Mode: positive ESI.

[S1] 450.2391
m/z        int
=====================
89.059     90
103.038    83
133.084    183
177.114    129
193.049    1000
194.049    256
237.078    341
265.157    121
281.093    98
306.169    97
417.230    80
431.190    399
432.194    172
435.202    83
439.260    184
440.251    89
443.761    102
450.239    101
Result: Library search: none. No confident formula. By mass alone: 103.038 C4H7O3+, 89.059 C4H9O2+. Observed at 3.3 min.

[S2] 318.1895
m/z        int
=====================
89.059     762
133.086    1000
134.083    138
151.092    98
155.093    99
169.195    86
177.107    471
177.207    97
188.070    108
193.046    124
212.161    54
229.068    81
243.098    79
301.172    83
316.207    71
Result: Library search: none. No confident formula. By mass alone: 89.059 C4H9O2+. Possible markers: 89.059 (polyethylene glycol unit). Observed at 3.0 min.

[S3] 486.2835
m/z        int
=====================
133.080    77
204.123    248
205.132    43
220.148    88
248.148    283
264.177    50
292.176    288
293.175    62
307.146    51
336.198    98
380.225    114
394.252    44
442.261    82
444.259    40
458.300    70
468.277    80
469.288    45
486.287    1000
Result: Tentative composition C28H40NO6+. Observed at 2.6 min.
Peaks:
  m/z 204.123 C9H18NO4+
  m/z 248.148 C11H22NO5+
  m/z 292.176 C13H26NO6+
  m/z 293.175 C17H25O4+
  m/z 336.198 C22H26NO2+
  m/z 380.225 C24H30NO3+
  m/z 442.261 C26H36NO5+ (C2H4O lost)
  m/z 468.277 C28H38NO5+ (H2O lost)
  m/z 486.287 precursor

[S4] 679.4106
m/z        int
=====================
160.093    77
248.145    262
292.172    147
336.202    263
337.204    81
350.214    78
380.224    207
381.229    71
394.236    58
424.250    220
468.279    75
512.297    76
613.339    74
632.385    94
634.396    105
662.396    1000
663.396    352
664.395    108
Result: Tentative composition C30H63O16+. A better scan would help confirm this. Some main peaks are unassigned, so the spectrum may be mixed. Observed at 2.9 min.

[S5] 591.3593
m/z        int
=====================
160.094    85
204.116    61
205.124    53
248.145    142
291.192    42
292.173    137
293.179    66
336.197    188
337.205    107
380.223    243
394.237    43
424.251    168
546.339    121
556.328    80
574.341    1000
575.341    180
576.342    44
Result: Tentative composition C26H55O14+. A better scan would help confirm this. Observed at 2.8 min.

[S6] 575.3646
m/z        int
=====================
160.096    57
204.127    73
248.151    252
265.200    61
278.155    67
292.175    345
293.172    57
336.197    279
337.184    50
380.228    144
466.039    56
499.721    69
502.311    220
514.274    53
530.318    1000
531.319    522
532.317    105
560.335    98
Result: Tentative composition C26H55O13+. Another ion of the same compound would help confirm this. Some main peaks are unassigned, so the spectrum may be mixed. Observed at 2.7 min.

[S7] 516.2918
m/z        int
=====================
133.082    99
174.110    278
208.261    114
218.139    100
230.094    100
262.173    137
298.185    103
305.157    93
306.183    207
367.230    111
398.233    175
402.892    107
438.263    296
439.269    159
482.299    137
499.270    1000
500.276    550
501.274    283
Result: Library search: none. Candidate ion formulas, none certain: C29H42NO7+ 0.45; C27H43NNaO7+ 0.15. Observed at 2.7 min.

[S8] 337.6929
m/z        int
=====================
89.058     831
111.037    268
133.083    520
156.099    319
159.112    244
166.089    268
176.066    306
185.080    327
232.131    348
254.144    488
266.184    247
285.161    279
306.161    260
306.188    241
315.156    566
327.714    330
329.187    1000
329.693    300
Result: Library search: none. No confident formula. By mass alone: 89.058 C4H9O2+. Possible markers: 89.058 (polyethylene glycol unit). Observed at 3.0 min.

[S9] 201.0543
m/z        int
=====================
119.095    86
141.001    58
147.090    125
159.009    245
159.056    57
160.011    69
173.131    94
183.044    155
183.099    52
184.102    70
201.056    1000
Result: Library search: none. No confident formula. Losses from the precursor: H2O to 183.044, C3H6 to 159.009. Observed at 2.9 min.

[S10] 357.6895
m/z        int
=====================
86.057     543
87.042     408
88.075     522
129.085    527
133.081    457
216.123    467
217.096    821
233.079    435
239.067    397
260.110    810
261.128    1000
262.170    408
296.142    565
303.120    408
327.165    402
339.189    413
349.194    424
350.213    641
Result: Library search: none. No confident formula. By mass alone: 88.075 C4H10NO+, 87.042 C4H7O2+. Observed at 3.0 min.

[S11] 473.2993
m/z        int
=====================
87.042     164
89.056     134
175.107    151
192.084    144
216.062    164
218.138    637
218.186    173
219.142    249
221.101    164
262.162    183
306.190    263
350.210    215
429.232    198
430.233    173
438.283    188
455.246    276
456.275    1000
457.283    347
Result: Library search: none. No confident formula. Losses from the precursor: NH3 to 456.275. By mass alone: 87.042 C4H7O2+. Observed at 2.6 min.

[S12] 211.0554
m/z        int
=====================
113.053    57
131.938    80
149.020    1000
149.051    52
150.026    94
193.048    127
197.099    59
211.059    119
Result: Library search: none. Candidate ion formulas, none certain: C6H15N2O2S2+ 0.37. Observed at 2.6 min.

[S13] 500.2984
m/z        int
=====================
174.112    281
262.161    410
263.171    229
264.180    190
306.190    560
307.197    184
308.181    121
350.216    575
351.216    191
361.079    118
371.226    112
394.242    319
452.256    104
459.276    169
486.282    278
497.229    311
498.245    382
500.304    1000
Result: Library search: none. Candidate ion formulas, none certain: C22H47NO9P+ 0.13. Observed at 2.7 min.

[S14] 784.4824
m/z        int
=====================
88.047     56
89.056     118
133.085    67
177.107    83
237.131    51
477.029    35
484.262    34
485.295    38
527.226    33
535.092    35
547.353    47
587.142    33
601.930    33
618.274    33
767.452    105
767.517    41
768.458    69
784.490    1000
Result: Tentative composition C34H74NO18+. A better scan would help confirm this. Observed at 3.2 min.

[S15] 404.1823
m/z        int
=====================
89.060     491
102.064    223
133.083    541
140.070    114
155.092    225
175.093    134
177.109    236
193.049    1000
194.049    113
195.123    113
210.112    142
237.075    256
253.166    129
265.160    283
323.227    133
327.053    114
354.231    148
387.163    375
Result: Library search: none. No confident formula. By mass alone: 102.064 C3H8N3O+, 89.060 C4H9O2+. Possible markers: 89.060 (polyethylene glycol unit). Observed at 3.3 min.

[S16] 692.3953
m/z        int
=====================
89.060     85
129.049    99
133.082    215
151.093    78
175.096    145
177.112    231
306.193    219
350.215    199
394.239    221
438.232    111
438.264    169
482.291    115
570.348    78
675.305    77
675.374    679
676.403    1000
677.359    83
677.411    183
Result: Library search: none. No confident formula. Losses from the precursor: NH3 to 675.374. By mass alone: 89.060 C4H9O2+. Observed at 3.0 min.

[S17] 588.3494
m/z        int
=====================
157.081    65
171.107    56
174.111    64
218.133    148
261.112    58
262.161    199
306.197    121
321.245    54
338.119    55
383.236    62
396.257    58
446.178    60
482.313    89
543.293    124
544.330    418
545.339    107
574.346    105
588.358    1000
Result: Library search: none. No confident formula. Losses from the precursor: HNCO to 545.339, C2H7N to 543.293. Observed at 2.8 min.

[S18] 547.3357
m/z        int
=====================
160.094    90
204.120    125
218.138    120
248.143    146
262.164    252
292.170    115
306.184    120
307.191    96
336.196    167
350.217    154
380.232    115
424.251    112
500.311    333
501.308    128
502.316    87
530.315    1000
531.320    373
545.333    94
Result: Tentative composition C24H51O13+. A better scan would help confirm this. Some main peaks are unassigned, so the spectrum may be mixed. Observed at 2.7 min.

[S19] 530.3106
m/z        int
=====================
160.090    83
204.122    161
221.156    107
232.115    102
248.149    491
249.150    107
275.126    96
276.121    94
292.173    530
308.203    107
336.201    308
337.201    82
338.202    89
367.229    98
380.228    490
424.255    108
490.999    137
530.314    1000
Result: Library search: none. Candidate ion formulas, none certain: C27H48NO7S+ 0.17. Observed at 2.7 min.

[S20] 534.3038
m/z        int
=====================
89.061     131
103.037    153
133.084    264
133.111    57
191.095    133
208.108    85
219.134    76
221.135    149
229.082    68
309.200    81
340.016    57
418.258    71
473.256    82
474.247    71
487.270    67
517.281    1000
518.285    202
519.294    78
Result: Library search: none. Candidate ion formulas, none certain: C24H44N3O10+ 0.09. Losses from the precursor: NH3 to 517.281. By mass alone: 103.037 C4H7O3+, 89.061 C4H9O2+. Observed at 2.8 min.

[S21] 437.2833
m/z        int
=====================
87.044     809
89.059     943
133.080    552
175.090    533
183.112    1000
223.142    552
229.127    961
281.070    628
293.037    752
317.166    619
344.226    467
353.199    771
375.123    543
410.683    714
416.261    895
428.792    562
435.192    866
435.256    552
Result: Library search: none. No confident formula. By mass alone: 89.059 C4H9O2+, 87.044 C4H7O2+. Possible markers: 89.059 (polyethylene glycol unit). Observed at 3.3 min.

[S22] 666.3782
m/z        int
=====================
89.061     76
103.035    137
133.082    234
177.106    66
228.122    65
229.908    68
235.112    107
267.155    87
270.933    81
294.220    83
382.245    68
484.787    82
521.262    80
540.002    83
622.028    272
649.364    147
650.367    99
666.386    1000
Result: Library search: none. No confident formula. By mass alone: 89.061 C4H9O2+. Possible markers: 89.061 (polyethylene glycol unit). Observed at 3.1 min.

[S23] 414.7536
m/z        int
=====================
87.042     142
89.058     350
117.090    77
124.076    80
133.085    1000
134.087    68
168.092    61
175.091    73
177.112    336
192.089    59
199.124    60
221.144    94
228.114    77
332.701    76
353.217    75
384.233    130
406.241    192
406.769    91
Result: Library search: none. No confident formula. By mass alone: 89.058 C4H9O2+. Possible markers: 89.058 (polyethylene glycol unit). Observed at 3.3 min.

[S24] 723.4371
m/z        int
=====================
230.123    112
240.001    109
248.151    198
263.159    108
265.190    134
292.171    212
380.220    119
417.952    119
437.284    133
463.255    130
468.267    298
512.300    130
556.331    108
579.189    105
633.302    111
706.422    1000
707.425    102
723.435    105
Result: Tentative composition C32H67O17+. A better scan would help confirm this. Some main peaks are unassigned, so the spectrum may be mixed. Observed at 3.0 min.

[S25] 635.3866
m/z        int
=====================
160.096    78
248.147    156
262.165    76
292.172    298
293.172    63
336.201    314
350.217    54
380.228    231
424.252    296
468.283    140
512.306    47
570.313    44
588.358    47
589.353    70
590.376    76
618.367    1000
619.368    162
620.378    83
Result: Tentative composition C28H59O15+. A better scan would help confirm this. Observed at 2.9 min.

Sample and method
Species: Homo sapiens
Acquired on: maXis
Preparation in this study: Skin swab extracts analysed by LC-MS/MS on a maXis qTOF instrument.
Material: skin swab extract
Data set: skin swabs
Repository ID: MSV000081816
